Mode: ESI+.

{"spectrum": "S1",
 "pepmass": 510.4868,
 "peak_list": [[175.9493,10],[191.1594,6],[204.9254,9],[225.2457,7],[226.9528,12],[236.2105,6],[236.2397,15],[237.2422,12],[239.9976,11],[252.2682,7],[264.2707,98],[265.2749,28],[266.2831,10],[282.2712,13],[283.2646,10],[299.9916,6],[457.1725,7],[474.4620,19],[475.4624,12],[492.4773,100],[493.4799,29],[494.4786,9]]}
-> Tentatively the lipid Cer 32:1;O2 (C32H63NO3, [M+H]+). This scan alone may not settle the call. Estimated probability 0.69. Eluted at 549 s.
Fragment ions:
236.2397 = C16H30N+
252.2682 = C17H34N+
264.2707 = C18H34N+
266.2831 = C18H36N+
283.2646 = C18H35O2+
492.4773 = C32H62NO2+ (loss of H2O)

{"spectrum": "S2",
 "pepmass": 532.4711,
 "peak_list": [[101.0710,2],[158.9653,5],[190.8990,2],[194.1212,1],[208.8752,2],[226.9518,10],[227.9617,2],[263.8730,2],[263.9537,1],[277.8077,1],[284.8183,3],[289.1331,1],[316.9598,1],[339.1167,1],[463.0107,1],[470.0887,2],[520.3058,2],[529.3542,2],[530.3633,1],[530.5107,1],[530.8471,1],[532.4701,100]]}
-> Ion formula C32H63NNaO3+; adduct and structure open. This ion alone may not settle the call. Eluted at 551 s.

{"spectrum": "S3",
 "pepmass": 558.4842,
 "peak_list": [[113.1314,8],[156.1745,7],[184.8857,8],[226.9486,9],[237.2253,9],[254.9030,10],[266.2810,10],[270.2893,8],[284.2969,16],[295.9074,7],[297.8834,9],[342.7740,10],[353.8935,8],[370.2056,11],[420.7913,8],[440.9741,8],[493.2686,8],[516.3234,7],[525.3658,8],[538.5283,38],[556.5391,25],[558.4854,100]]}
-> Ion formula C34H65NNaO3+; adduct and structure open. This ion alone may not settle the call. Eluted at 557 s.

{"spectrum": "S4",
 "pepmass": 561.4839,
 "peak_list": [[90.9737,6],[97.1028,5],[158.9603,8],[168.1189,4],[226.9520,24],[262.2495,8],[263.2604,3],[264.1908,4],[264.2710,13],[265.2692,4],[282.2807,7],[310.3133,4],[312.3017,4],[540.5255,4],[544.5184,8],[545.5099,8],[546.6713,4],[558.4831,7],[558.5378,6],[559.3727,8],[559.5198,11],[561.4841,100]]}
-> Ion formula C34H66NaO4+; adduct and structure open. This ion alone may not settle the call. Eluted at 559 s.

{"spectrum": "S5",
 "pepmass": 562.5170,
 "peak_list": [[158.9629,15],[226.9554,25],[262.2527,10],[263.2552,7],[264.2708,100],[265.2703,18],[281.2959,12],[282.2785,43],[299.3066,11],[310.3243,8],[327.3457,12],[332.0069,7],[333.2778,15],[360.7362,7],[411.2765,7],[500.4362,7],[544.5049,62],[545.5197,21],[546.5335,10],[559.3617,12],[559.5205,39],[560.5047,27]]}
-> Ion formula probably C36H68NO3+. Eluted at 560 s.

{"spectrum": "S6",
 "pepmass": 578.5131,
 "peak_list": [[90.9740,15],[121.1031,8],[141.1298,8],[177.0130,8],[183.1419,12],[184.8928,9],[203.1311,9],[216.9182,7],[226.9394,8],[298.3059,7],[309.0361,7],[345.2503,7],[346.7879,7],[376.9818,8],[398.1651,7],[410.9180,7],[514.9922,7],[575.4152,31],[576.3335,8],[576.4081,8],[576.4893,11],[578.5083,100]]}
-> Ion formula C34H69NNaO4+; adduct and structure open. This ion alone may not settle the call. Eluted at 560 s.

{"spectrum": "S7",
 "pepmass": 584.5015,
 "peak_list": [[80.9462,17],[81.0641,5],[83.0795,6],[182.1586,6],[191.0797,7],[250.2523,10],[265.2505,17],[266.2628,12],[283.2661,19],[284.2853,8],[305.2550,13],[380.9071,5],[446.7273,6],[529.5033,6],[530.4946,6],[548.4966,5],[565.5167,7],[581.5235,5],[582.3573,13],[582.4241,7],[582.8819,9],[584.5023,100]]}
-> Ion formula C36H67NNaO3+; adduct and structure open. This ion alone may not settle the call. Eluted at 560 s.

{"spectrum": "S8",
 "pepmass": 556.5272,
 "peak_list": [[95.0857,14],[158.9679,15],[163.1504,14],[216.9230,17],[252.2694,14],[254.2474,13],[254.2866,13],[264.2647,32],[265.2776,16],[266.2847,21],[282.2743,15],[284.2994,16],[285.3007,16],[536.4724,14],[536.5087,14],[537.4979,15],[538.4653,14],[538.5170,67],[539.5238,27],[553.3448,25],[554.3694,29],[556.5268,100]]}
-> Ion formula C34H70NO4+; adduct and structure open. This scan alone may not settle the call. Eluted at 561 s.

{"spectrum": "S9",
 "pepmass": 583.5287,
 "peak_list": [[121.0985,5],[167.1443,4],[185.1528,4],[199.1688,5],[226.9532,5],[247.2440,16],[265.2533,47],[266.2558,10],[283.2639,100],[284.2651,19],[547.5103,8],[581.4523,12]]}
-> C36H71O5+; most likely C36H70O5 as [M+H]+. No structure assigned. Class: Fatty Acyls. Estimated probability 0.80. Eluted at 562 s.
Ranked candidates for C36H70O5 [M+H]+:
12-(12-hydroxyoctadecanoyloxy)octadecanoic acid, CCCCCCC(O)CCCCCCCCCCC(=O)OC(CCCCCC)CCCCCCCCCCC(=O)O (0.16)
12-(7-hydroxyoctadecanoyloxy)octadecanoic acid, CCCCCCCCCCCC(O)CCCCCC(=O)OC(CCCCCC)CCCCCCCCCCC(=O)O (0.10)
not listed (0.74)
Fragment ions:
167.1443 = C11H19O+
185.1528 = C11H21O2+
199.1688 = C12H23O2+
247.2440 = C18H31+
265.2533 = C18H33O+
283.2639 = C18H35O2+
547.5103 = C36H67O3+ (loss of 2 H2O)

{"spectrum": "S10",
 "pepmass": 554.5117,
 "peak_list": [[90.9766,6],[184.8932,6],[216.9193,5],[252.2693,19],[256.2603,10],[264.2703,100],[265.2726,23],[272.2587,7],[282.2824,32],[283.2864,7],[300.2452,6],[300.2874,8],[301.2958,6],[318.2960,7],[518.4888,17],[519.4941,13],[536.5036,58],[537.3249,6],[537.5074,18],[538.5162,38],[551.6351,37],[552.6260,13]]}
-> Likely the lipid Cer 34:1;O3 (C34H67NO4, [M+H]+). Estimated probability 0.76. Eluted at 562 s.
Fragment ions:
252.2693 = C17H34N+
264.2703 = C18H34N+
272.2587 = C16H34NO2+
282.2824 = C18H36NO+
536.5036 = C34H66NO3+ (loss of H2O)

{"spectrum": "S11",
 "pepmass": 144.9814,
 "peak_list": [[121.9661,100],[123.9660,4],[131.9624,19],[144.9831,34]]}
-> Reads as inorganic or metal-containing ion. Estimated probability 0.80. Eluted at 562 s.

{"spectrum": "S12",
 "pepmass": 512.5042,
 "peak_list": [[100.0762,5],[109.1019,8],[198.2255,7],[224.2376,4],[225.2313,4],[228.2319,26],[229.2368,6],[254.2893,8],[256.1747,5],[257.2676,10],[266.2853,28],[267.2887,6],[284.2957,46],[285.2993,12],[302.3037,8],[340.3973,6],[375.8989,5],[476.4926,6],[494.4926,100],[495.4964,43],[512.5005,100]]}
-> Tentatively the lipid Cer 32:0;O2 (C32H65NO3, [M+H]+). Estimated probability 0.62. Eluted at 563 s.
Fragment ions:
100.0762 = C5H10NO+
109.1019 = C8H13+
224.2376 = C15H30N+
228.2319 = C14H30NO+
266.2853 = C18H36N+
284.2957 = C18H38NO+
302.3037 = C18H40NO2+
340.3973 = C23H50N+
494.4926 = C32H64NO2+ (loss of H2O)
512.5005 = C32H66NO3+ (precursor)

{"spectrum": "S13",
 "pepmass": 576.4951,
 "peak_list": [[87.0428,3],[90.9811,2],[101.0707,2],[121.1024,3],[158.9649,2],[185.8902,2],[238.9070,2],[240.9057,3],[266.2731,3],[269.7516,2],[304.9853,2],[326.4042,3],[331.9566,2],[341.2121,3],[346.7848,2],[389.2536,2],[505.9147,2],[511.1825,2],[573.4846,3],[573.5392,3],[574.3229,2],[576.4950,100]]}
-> Ion formula probably C34H67NNaO4+. This ion alone may not settle the call. Eluted at 563 s.

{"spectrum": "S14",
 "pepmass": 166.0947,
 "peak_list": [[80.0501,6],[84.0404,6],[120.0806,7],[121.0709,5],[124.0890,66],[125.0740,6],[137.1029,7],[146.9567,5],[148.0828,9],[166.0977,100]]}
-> Losses from the precursor: H2O to 148.0828. Eluted at 566 s.

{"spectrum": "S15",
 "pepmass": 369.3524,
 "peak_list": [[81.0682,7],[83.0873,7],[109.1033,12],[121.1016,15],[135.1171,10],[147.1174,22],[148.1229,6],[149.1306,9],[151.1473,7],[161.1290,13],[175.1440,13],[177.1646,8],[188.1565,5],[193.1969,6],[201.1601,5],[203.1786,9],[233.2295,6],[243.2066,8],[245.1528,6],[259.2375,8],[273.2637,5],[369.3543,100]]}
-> Ion formula C27H45+; adduct and structure open. Eluted at 567 s.

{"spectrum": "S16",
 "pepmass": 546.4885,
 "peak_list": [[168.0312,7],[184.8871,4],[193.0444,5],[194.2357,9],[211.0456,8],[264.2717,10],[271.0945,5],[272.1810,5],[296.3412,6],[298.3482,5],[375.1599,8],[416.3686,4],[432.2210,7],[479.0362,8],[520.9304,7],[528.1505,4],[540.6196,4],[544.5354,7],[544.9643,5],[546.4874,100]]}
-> Ion formula C33H65NNaO3+; adduct and structure open. This ion alone may not settle the call. Eluted at 568 s.

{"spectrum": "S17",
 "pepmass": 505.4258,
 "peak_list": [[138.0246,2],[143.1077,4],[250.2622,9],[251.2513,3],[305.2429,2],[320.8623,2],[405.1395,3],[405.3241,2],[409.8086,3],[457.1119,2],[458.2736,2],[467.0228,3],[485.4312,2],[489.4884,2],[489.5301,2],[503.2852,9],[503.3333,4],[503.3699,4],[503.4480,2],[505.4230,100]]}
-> Ion formula probably C30H58NaO4+. This ion alone may not settle the call. Eluted at 568 s.

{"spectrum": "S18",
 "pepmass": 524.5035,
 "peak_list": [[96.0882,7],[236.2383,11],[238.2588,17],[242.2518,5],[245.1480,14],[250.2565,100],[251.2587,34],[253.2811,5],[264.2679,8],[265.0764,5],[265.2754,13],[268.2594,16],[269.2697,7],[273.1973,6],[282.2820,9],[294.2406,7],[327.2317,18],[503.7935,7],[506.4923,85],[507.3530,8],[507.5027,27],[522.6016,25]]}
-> Ion formula C33H66NO3+; adduct and structure open. This scan alone may not settle the call. Eluted at 569 s.

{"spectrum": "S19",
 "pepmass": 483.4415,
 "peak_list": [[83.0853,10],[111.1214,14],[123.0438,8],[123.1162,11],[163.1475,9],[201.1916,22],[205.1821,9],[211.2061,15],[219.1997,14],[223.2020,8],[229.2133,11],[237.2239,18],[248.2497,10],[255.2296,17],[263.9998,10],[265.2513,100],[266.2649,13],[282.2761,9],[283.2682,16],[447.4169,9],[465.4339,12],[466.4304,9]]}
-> Ion formula probably C30H59O4+. Class: Fatty Acyls. Estimated probability 0.76. Eluted at 569 s.
Fragment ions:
83.0853 = C6H11+
123.0438 = C7H7O2+
123.1162 = C9H15+
163.1475 = C12H19+
205.1821 = C11H25O3+
211.2061 = C14H27O+
237.2239 = C16H29O+
265.2513 = C18H33O+
447.4169 = C30H55O2+ (loss of 2 H2O)
465.4339 = C30H57O3+ (loss of H2O)

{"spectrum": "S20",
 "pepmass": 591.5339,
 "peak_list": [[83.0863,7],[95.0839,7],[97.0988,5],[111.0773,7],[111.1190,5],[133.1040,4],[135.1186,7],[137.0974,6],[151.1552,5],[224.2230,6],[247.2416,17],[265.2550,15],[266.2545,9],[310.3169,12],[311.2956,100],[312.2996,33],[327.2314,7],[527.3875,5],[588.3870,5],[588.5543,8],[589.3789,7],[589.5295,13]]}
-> Ion formula C38H71O4+; adduct and structure open. This scan alone may not settle the call. Estimated probability 0.95. Eluted at 570 s.
Ranked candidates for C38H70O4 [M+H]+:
Polyoxyethylene dioleate, CCCCCCCCC=CCCCCCCCC(=O)OCCOC(=O)CCCCCCCC=CCCCCCCCC (0.13)
3-octadec-9-enoyloxyicos-11-enoic acid, CCCCCCCCC=CCCCCCCCC(=O)OC(CCCCCCCC=CCCCCCCCC)CC(=O)O (0.06)
20-octadec-9-enoyloxyicos-12-enoic acid, CCCCCCCCC=CCCCCCCCC(=O)OCCCCCCCC=CCCCCCCCCCCC(=O)O (0.05)
Coixenolide, CCCCCCC=CCCCCCCCCCC(=O)OC(C)C(C)OC(=O)CCCCCCCC=CCCCCCC (0.03)
not listed (0.73)
Fragment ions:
83.0863 = C6H11+
135.1186 = C10H15+
137.0974 = C9H13O+
247.2416 = C18H31+
265.2550 = C18H33O+
311.2956 = C20H39O2+

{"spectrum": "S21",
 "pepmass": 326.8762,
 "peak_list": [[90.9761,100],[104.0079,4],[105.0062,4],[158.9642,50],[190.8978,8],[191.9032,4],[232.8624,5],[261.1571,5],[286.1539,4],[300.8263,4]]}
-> Reads as inorganic or metal-containing ion. Estimated probability 0.80. Eluted at 574 s.

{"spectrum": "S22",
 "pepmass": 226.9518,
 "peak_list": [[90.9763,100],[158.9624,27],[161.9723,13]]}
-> Reads as inorganic or metal-containing ion. Estimated probability 0.80. Eluted at 575 s.

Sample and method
Source: Homo sapiens
Instrument: impact
Clinical group: healthy
Method: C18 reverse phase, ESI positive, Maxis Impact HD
Material: feces
Time: day 6
Extract: ethanol-water (9:1)
Title: Malawi Legume Study
MassIVE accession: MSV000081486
